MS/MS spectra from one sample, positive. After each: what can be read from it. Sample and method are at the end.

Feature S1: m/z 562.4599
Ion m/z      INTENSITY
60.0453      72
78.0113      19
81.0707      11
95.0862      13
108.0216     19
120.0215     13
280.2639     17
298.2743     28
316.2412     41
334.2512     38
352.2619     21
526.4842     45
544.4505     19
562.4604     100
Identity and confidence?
Precursor loses H2O to 544.4505, HCl to 526.4842. Low-mass fragments fit 95.0862 C7H11+, 81.0707 C6H9+, 60.0453 C2H6NO+. Observed at 7.2 min.

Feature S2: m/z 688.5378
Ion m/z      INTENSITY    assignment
57.0708      88           C4H9+
67.0551      7            C5H7+
91.9361      12
103.8650     4
109.1017     17           C8H13+
127.1119     66           C8H15O+
140.0273     3
184.0740     6
201.1506     4            C11H21O3+
237.9804     4
327.2531     100          C19H35O4+
527.3953     84           C30H55O7+ (loss of C8H19NO2)
528.3978     14
557.8150     4
What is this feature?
Tentatively CCCCCCCC(=O)OCC(COCC(COC(=O)CCCCCCC)OC(=O)CCCCCCC)OC(=O)CCCCCCC (C38H70O9, [M+NH4]+). Estimated probability 0.56. Observed at 7.2 min.
Possible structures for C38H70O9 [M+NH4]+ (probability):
- CCCCCCCC(=O)OCC(COCC(COC(=O)CCCCCCC)OC(=O)CCCCCCC)OC(=O)CCCCCCC 56%
- CCCCCCCC(=O)OCC(O)CC(CCCCCC)C(=O)OC(COC(=O)CCCCCCC)COC(=O)CCCCCCC 5%
- none of these 39%

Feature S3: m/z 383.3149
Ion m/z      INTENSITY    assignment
57.0707      33           C4H9+
59.0500      4            C3H7O+
67.0551      13           C5H7+
71.0863      54           C5H11+
81.0707      41           C6H9+
83.0862      4            C6H11+
85.1020      29           C6H13+
91.9296      7
95.0862      45           C7H11+
103.0759     18           C5H11O2+
109.1014     4            C8H13+
137.1333     7            C10H17+
155.1429     26           C10H19O+
383.3164     100          C23H43O4+ precursor
What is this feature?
C23H43O4+; most likely C23H44O5 as [M+H-H2O]+. No structure assigned. Estimated probability 0.71. Observed at 7.2 min.

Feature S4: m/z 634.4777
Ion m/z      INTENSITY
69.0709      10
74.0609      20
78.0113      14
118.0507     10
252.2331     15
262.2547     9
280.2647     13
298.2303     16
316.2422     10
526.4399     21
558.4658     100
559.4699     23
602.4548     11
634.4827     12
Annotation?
Formula candidates: C36H64N3O6+, score 0.33. Precursor loses CH4O to 602.4548. Low-mass fragments fit 118.0507 C4H8NO3+, 74.0609 C3H8NO+, 69.0709 C5H9+. Observed at 7.2 min.

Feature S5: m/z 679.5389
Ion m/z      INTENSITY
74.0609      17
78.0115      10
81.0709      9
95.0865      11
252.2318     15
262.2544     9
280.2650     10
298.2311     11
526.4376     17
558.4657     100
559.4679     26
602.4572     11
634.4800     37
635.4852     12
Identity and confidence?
Formula candidates: C36H76N2O7P+, score 0.28. Low-mass fragments fit 95.0865 C7H11+, 81.0709 C6H9+, 74.0609 C3H8NO+. Observed at 7.3 min.

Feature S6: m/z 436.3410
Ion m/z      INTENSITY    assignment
57.0708      8            C4H9+
71.0863      16           C5H11+
113.1329     3
149.0236     100          C8H5O3+
150.0271     5
167.0339     14           C8H7O4+
279.1599     4            C16H23O4+ (loss of C10H23N)
391.2851     3
What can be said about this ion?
C26H46NO4+; most likely C26H42O4 as [M+NH4]+. No structure assigned. Estimated probability 0.93. Observed at 7.3 min.
Possible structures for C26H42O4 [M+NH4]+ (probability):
- Dinonyl phthalate, CCCCCCCCCOC(=O)c1ccccc1C(=O)OCCCCCCCCC 11%
- Octyl decyl phthalate, CCCCCCCCCCOC(=O)c1ccccc1C(=O)OCCCCCCCC 5%
- 1-O-heptyl 2-O-undecyl benzene-1,2-dicarboxylate, CCCCCCCCCCCOC(=O)c1ccccc1C(=O)OCCCCCCC 4%
- bis(2-ethylheptyl) benzene-1,2-dicarboxylate, CCCCCC(CC)COC(=O)c1ccccc1C(=O)OCC(CC)CCCCC 3%
- none of these 77%

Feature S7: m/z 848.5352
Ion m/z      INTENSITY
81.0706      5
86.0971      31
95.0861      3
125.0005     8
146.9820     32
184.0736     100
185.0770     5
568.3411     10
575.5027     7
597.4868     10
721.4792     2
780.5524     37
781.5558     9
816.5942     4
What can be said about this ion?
Low-mass fragments fit 86.0971 C5H12N+, 81.0706 C6H9+. Observed at 7.4 min.

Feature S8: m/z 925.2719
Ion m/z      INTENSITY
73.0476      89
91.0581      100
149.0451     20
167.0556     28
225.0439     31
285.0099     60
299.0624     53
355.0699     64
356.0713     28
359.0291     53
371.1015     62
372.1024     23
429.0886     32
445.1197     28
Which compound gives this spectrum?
Likely siloxane background ion. Estimated probability 0.95. Observed at 7.4 min.

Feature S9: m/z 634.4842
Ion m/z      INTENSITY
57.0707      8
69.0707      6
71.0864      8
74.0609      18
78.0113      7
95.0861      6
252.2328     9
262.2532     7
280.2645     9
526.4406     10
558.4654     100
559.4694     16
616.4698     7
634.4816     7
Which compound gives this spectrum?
Formula candidates: C41H64NO4+, score 0.71. If C41H64NO4+: assigned ions: 280.2645 C18H34NO+, 262.2532 C18H32N+, 252.2328 C16H30NO+, 95.0861 C7H11+, 74.0609 C3H8NO+, 71.0864 C5H11+, 69.0707 C5H9+, 57.0707 C4H9+. Observed at 7.5 min.

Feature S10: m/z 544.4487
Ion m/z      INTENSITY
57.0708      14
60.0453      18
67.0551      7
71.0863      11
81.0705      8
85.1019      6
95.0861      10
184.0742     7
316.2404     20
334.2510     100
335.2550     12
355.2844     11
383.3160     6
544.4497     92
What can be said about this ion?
Formula candidates: C33H58N3O3+, score 0.49. Low-mass fragments fit 95.0861 C7H11+, 85.1019 C6H13+, 81.0705 C6H9+, 71.0863 C5H11+, 67.0551 C5H7+, 60.0453 C2H6NO+, 57.0708 C4H9+. Observed at 7.5 min.

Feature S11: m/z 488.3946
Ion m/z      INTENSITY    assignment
57.0708      50           C4H9+
59.0612      6
67.0551      6            C5H7+
74.0972      2
109.1017     11           C8H13+
127.1121     43           C8H15O+
128.1152     2
165.0917     3
327.2534     100          C19H35O4+ (loss of C8H19NO2)
328.2567     14
430.3814     5
What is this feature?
Ion formula probably C27H54NO6+. Observed at 7.5 min.

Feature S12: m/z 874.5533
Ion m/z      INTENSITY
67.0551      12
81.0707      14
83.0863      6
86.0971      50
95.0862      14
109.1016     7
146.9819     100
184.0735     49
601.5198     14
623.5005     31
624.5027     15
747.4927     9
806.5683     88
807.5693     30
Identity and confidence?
Low-mass fragments fit 109.1016 C8H13+, 95.0862 C7H11+, 86.0971 C5H12N+, 83.0863 C6H11+, 81.0707 C6H9+, 67.0551 C5H7+. Observed at 7.6 min.

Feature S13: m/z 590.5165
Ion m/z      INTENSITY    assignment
67.0551      75           C5H7+
69.0706      14           C5H9+
81.0706      99           C6H9+
83.0862      14           C6H11+
93.0705      14           C7H9+
95.0862      100          C7H11+
107.0860     16           C8H11+
109.1016     31           C8H13+
121.1018     15           C9H13+
123.1175     22           C9H15+
137.1331     19           C10H17+
279.2324     64           C18H31O2+
293.2480     33           C19H33O2+
573.4887     32           C37H65O4+ (loss of NH3)
Best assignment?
C37H68NO4+; most likely C37H64O4 as [M+NH4]+. No structure assigned. Estimated probability 0.79. Observed at 7.6 min.
Possible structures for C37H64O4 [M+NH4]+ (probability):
- octadeca-9,12-dienoyloxymethyl octadeca-9,12-dienoate, CCCCCC=CCC=CCCCCCCCC(=O)OCOC(=O)CCCCCCCC=CCC=CCCCCC 6%
- CCCCCC=CCC=CCCCCCCCC(=O)OC(C=CCC=CCCCCCC)CCCCCCC(=O)O 4%
- none of these 90%

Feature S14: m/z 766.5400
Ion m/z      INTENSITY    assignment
57.0708      12           C4H9+
67.0551      14           C5H7+
71.0863      11           C5H11+
79.0550      12           C6H7+
81.0706      20           C6H9+
83.0863      11           C6H11+
91.0549      17           C7H7+
93.0705      11           C7H9+
95.0862      18           C7H11+
119.0862     9            C9H11+
131.0859     9            C10H11+
184.0736     32           C5H15NO4P+
625.5197     100
626.5233     26
Annotation?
Ion formula C43H77NO8P+; adduct and structure open. Estimated probability 0.99. Observed at 7.6 min.

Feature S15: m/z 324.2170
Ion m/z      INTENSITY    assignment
149.0235     100          C8H5O3+ (loss of C10H25NO)
150.0273     5
205.0863     17
Which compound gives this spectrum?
[M+NH4]+ of C18H26O4; a weak lead is 2-O-(3-methylbutyl) 1-O-pentyl benzene-1,2-dicarboxylate, CCCCCOC(=O)c1ccccc1C(=O)OCCC(C)C or something close to it. Estimated probability 0.51. Observed at 7.6 min.

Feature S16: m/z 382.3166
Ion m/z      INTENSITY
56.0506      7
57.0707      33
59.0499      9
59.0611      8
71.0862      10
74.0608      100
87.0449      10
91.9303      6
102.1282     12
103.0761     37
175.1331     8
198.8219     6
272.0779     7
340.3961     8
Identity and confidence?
Low-mass fragments fit 103.0761 C5H11O2+, 102.1282 C6H16N+, 87.0449 C4H7O2+, 74.0608 C3H8NO+, 71.0862 C5H11+, 59.0611 C2H7N2+, 59.0499 C3H7O+, 57.0707 C4H9+, 56.0506 C3H6N+. Observed at 7.7 min.

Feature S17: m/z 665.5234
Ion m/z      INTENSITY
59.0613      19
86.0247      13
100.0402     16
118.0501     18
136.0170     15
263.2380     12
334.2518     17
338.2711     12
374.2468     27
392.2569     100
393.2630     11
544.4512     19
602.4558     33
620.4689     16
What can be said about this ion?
Formula candidates: C35H74N2O7P+, score 0.18. Precursor loses C2H7N to 620.4689. Low-mass fragments fit 118.0501 C4H8NO3+, 100.0402 C4H6NO2+, 86.0247 C3H4NO2+, 59.0613 C2H7N2+. Observed at 7.7 min.

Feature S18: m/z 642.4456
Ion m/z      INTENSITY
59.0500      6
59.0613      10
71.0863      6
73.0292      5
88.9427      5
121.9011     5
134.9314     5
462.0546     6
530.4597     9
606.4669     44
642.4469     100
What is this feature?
Low-mass fragments fit 73.0292 C3H5O2+, 71.0863 C5H11+, 59.0613 C2H7N2+, 59.0500 C3H7O+. Observed at 7.7 min.

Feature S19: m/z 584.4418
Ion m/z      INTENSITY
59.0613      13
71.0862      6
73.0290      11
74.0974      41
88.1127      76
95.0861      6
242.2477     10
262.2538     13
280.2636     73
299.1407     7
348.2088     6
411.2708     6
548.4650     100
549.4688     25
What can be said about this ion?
Precursor loses HCl to 548.4650. Low-mass fragments fit 95.0861 C7H11+, 88.1127 C5H14N+, 74.0974 C4H12N+, 73.0290 C3H5O2+, 71.0862 C5H11+, 59.0613 C2H7N2+. Observed at 7.7 min.

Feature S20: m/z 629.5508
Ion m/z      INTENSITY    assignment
57.0708      22           C4H9+
67.0551      24           C5H7+
69.0707      11           C5H9+
71.0864      23           C5H11+
79.0550      17           C6H7+
81.0706      27           C6H9+
83.0863      11           C6H11+
85.1018      15           C6H13+
91.0549      10           C7H7+
93.0705      24           C7H9+
95.0862      31           C7H11+
107.0861     14           C8H11+
109.1017     12           C8H13+
629.5514     100          C41H73O4+ precursor
What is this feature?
Ion formula probably C41H73O4+. Estimated probability 0.74. Observed at 7.7 min.

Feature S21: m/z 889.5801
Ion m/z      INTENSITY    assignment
67.0551      15           C5H7+
71.0863      11           C5H11+
79.0550      12           C6H7+
81.0707      21           C6H9+
85.1020      8            C6H13+
86.0973      8
93.0706      17           C7H9+
95.0862      24           C7H11+
107.0861     10           C8H11+
109.1019     12           C8H13+
146.9820     9
184.0734     13           C9H12O4+•
629.5515     100          C41H73O4+
630.5538     33
What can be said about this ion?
Ion formula probably C47H86O13P+. Estimated probability 0.68. Observed at 7.8 min.

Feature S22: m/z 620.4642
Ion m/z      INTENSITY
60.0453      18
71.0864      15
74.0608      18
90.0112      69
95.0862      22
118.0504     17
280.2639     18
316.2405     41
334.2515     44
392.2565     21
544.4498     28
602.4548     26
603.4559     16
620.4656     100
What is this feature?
Formula candidates: C33H67NO7P+, score 0.79; C35H62N3O6+, score 0.19. The first would be C33H66NO7P as [M+H]+. If C33H67NO7P+: fragments: 602.4548 C33H65NO6P+, 544.4498 C31H63NO4P+, 392.2565 C19H39NO5P+, 334.2515 C17H37NO3P+, 280.2639 C18H34NO+, 118.0504 C4H8NO3+, 95.0862 C7H11+, 74.0608 C3H8NO+, 71.0864 C5H11+, 60.0453 C2H6NO+. Precursor loses H2O to 602.4548. Observed at 7.8 min.

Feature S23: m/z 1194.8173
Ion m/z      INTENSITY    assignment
86.0972      12
107.0498     33           C7H7O+ hydroxybenzyl
149.0602     11           C9H9O2+
163.1120     58           C11H15O+
205.1225     12           C13H17O2+
219.1746     100          C15H23O+
563.2274     54
619.2906     27
675.3530     31           C40H51O9+
731.4171     34           C44H59O9+
785.3553     17           C45H53O12+
841.4161     18           C49H61O12+
897.4756     13
1194.8204    37           C73H112NO12+ precursor
What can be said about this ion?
[M+NH4]+ of C73H108O12, probably Antioxidant 1010, CC(C)(C)c1cc(CCC(=O)OCC(COC(=O)CCc2cc(C(C)(C)C)c(O)c(C(C)(C)C)c2)(COC(=O)CCc2cc(C(C)(C)C)c(O)c(C(C)(C)C)c2)COC(=O)CCc2cc(C(C)(C)C)c(O)c(C(C)(C)C)c2)cc(C(C)(C)C)c1O. Estimated probability 0.83. Observed at 7.8 min.
Possible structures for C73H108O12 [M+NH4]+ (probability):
- Antioxidant 1010, CC(C)(C)c1cc(CCC(=O)OCC(COC(=O)CCc2cc(C(C)(C)C)c(O)c(C(C)(C)C)c2)(COC(=O)CCc2cc(C(C)(C)C)c(O)c(C(C)(C)C)c2)COC(=O)CCc2cc(C(C)(C)C)c(O)c(C(C)(C)C)c2)cc(C(C)(C)C)c1O 83%
- none of these 17%

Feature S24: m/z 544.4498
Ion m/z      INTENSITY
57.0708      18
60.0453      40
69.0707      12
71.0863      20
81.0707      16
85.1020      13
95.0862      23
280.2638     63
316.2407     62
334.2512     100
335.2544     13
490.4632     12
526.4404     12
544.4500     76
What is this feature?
Formula candidates: C31H63NO4P+, score 0.44. Precursor loses H2O to 526.4404. Low-mass fragments fit 95.0862 C7H11+, 85.1020 C6H13+, 81.0707 C6H9+, 71.0863 C5H11+, 69.0707 C5H9+, 60.0453 C2H6NO+, 57.0708 C4H9+. Observed at 7.9 min.

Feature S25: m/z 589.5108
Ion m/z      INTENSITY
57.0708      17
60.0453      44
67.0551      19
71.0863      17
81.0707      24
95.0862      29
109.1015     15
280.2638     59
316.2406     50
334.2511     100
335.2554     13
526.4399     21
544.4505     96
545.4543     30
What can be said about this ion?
Low-mass fragments fit 109.1015 C8H13+, 95.0862 C7H11+, 81.0707 C6H9+, 71.0863 C5H11+, 67.0551 C5H7+, 60.0453 C2H6NO+, 57.0708 C4H9+. Observed at 7.9 min.

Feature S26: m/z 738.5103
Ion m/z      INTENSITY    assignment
67.0552      9            C5H7+
69.0709      9            C5H9+
71.0866      8            C5H11+
81.0709      24           C6H9+
95.0866      20           C7H11+
102.1286     17           C6H16N+
109.1019     9            C8H13+
120.9666     100
164.0087     86           C2H8NNaO4P+
184.0744     16
575.5008     23
597.4868     29           C37H66NaO4+ (loss of C2H8NO4P)
695.4644     8            C37H69NaO8P+ (loss of C2H5N)
738.5045     97           C39H74NNaO8P+ precursor
What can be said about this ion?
Ion formula C39H74NNaO8P+; adduct and structure open. Estimated probability 0.97. Observed at 7.9 min.

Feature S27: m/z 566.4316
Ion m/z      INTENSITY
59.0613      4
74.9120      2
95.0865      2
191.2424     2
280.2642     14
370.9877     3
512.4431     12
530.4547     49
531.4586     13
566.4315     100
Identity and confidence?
Precursor loses HCl to 530.4547. Low-mass fragments fit 59.0613 C2H7N2+. Observed at 7.9 min.

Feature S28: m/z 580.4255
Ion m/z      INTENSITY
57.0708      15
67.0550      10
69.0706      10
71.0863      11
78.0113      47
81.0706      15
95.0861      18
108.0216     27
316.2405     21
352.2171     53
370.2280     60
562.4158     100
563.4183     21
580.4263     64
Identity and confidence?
Precursor loses H2O to 562.4158. Low-mass fragments fit 95.0861 C7H11+, 81.0706 C6H9+, 71.0863 C5H11+, 69.0706 C5H9+, 67.0550 C5H7+, 57.0708 C4H9+. Observed at 7.9 min.

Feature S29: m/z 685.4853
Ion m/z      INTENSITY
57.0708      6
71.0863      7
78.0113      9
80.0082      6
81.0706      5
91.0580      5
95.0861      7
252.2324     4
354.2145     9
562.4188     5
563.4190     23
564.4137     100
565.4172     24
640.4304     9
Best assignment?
Low-mass fragments fit 95.0861 C7H11+, 71.0863 C5H11+, 57.0708 C4H9+. Observed at 7.9 min.

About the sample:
Organism: Homo sapiens
Preparation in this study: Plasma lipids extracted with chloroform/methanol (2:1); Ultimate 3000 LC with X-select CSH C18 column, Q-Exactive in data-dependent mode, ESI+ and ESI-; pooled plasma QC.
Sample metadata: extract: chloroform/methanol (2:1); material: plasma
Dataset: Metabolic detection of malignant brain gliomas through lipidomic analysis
